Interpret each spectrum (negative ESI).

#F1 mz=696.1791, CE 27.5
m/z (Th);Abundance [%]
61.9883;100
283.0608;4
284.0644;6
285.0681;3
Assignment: Tentative formulas, best first: C31H38NO13S2- 0.12.

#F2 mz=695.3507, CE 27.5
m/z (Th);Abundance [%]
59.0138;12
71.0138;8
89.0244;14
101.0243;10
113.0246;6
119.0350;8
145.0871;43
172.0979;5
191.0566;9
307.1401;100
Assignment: Tentative formulas, best first: C32H55O16- 0.82; C33H51N4O12- 0.13. The first would be C30H52O14 as [M+CH3COO]-. If C32H55O16-: fragments: 307.1401 C13H23O8-, 191.0566 C7H11O6-, 145.0871 C7H13O3-, 119.0350 C4H7O4-, 113.0246 C5H5O3-, 101.0243 C4H5O3-, 89.0244 C3H5O3-, 71.0138 C3H3O2-, 59.0138 C2H3O2-.

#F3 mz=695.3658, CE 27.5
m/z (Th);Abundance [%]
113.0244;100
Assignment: C36H55O13-; most likely C36H56O13 as [M-H]-. No structure assigned. (p = 0.73).
Peak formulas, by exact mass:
m/z 113.0244 C5H5O3-

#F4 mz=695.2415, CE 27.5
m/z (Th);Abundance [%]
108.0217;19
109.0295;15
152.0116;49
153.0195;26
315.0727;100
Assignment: Tentative formulas, best first: C29H43O19- 0.74. If C29H43O19-: peaks explained: 315.0727 C13H15O9-, 153.0195 C7H5O4-, 109.0295 C6H5O2-.

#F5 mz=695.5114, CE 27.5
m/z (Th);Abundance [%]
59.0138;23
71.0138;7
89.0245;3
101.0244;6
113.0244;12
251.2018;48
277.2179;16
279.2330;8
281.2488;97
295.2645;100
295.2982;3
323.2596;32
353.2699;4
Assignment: Tentative formulas, best first: C40H71O9- 0.80. If C40H71O9-: peaks explained: 323.2596 C20H35O3-, 295.2645 C19H35O2-, 281.2488 C18H33O2-, 279.2330 C18H31O2-, 277.2179 C18H29O2-, 251.2018 C16H27O2-, 113.0244 C5H5O3-, 101.0244 C4H5O3-, 71.0138 C3H3O2-, 59.0138 C2H3O2-.

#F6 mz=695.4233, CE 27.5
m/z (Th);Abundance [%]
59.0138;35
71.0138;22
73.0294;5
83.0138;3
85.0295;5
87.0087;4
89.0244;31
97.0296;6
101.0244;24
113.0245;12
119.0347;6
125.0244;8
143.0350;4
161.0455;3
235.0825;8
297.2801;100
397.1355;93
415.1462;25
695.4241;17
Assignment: Tentative composition C34H63O14-. (p = 0.51).
Peak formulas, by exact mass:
m/z 695.4241 C34H63O14- (precursor)
m/z 415.1462 C15H27O13-
m/z 397.1355 C15H25O12-
m/z 297.2801 C19H37O2-
m/z 235.0825 C9H15O7-
m/z 125.0244 C6H5O3-
m/z 119.0347 C4H7O4-
m/z 113.0245 C5H5O3-
m/z 101.0244 C4H5O3-
m/z 97.0296 C5H5O2-
m/z 89.0244 C3H5O3-
m/z 87.0087 C3H3O3-
m/z 85.0295 C4H5O2-
m/z 73.0294 C3H5O2-
m/z 71.0138 C3H3O2-
m/z 59.0138 C2H3O2-

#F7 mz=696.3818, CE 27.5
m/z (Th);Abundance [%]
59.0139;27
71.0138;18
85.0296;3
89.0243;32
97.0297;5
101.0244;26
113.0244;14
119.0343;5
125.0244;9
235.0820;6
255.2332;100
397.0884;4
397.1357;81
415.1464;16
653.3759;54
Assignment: Neutral losses: HNCO to 653.3759. Low-mass fragments fit 125.0244 C6H5O3-, 113.0244 C5H5O3-, 101.0244 C4H5O3-, 89.0243 C3H5O3-, 71.0138 C3H3O2-, 59.0139 C2H3O2-. Often a marker: 89.0243 (lactate); isomers are possible.

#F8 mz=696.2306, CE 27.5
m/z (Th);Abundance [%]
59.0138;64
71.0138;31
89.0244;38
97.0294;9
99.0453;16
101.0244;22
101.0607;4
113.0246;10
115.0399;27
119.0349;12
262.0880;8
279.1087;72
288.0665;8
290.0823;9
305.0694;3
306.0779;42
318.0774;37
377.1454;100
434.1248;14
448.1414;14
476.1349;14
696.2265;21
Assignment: Tentative formulas, best first: C35H38NO14- 0.58. The first would be C35H39NO14 as [M-H]-. If C35H38NO14-: peaks explained: 476.1349 C26H22NO8-, 448.1414 C25H22NO7-, 434.1248 C24H20NO7-, 377.1454 C16H25O10-, 318.0774 C19H12NO4-, 306.0779 C18H12NO4-, 290.0823 C18H12NO3-, 288.0665 C18H10NO3-, 279.1087 C11H19O8-, 262.0880 C17H12NO2-, 119.0349 C4H7O4-, 115.0399 C5H7O3-, 113.0246 C5H5O3-, 101.0244 C4H5O3-, 99.0453 C5H7O2-, 97.0294 C5H5O2-, 89.0244 C3H5O3-, 71.0138 C3H3O2-, 59.0138 C2H3O2-.

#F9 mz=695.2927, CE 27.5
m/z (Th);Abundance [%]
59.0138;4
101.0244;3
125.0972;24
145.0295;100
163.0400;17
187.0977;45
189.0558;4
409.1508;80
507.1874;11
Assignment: Tentative composition C34H47O15-. (p = 0.81).
Peak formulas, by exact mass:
m/z 507.1874 C25H31O11-
m/z 409.1508 C20H25O9-
m/z 187.0977 C9H15O4-
m/z 163.0400 C9H7O3-
m/z 145.0295 C9H5O2-
m/z 125.0972 C8H13O-

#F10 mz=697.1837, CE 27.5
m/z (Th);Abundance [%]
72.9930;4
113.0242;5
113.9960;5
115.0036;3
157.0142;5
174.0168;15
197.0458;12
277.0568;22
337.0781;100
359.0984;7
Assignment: Tentative composition C27H37O21-. (p = 0.81).
Peak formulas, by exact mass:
m/z 359.0984 C15H19O10-
m/z 337.0781 C12H17O11-
m/z 277.0568 C10H13O9-
m/z 197.0458 C9H9O5-
m/z 174.0168 C6H6O6-•
m/z 157.0142 C6H5O5-
m/z 113.0242 C5H5O3-

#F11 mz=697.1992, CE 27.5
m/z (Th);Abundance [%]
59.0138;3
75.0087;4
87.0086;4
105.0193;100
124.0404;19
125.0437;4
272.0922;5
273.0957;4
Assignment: Low-mass fragments fit 124.0404 C6H6NO2-, 105.0193 C3H5O4-. Tentative formulas, best first: C32H33N4O14- 0.13.

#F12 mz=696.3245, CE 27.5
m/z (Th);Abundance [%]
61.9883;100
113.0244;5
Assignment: Tentative composition C34H50NO14-. (p = 0.62).
Peak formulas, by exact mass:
m/z 113.0244 C5H5O3-

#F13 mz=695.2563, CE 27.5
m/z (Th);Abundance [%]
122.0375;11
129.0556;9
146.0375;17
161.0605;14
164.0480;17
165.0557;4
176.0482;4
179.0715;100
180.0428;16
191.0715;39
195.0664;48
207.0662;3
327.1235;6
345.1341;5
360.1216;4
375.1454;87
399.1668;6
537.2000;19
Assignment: C33H43O16-; most likely C32H42O14 as [M+HCOO]-. No structure assigned. Class: Lignan glycosides. (p = 0.76).
Peak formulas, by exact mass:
m/z 537.2000 C26H33O12-
m/z 399.1668 C19H27O9-
m/z 375.1454 C20H23O7-
m/z 345.1341 C19H21O6-
m/z 327.1235 C19H19O5-
m/z 195.0664 C10H11O4-
m/z 191.0715 C11H11O3-
m/z 180.0428 C9H8O4-•
m/z 179.0715 C10H11O3-
m/z 165.0557 C9H9O3-
m/z 164.0480 C9H8O3-•
m/z 161.0605 C10H9O2-
m/z 146.0375 C9H6O2-•
m/z 129.0556 C6H9O3-
m/z 122.0375 C7H6O2-•

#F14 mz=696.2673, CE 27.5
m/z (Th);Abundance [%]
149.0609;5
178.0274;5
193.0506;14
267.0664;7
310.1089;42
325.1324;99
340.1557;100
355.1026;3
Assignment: Tentative formulas, best first: C36H42NO13- 0.30.

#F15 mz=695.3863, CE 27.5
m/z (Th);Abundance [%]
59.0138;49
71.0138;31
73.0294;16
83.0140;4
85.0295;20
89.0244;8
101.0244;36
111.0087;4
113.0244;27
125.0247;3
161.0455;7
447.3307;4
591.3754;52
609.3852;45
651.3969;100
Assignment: Tentative composition C33H59O15-. (p = 0.89).
Peak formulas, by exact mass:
m/z 651.3969 C32H59O13- (CO2 lost)
m/z 609.3852 C30H57O12- (C3H2O3 lost)
m/z 591.3754 C30H55O11-
m/z 161.0455 C6H9O5-
m/z 113.0244 C5H5O3-
m/z 111.0087 C5H3O3-
m/z 101.0244 C4H5O3-
m/z 89.0244 C3H5O3-
m/z 85.0295 C4H5O2-
m/z 83.0140 C4H3O2-
m/z 73.0294 C3H5O2-
m/z 71.0138 C3H3O2-
m/z 59.0138 C2H3O2-

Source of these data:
Study organism: Coptis chinensis
Instrument: Q Exactive
Data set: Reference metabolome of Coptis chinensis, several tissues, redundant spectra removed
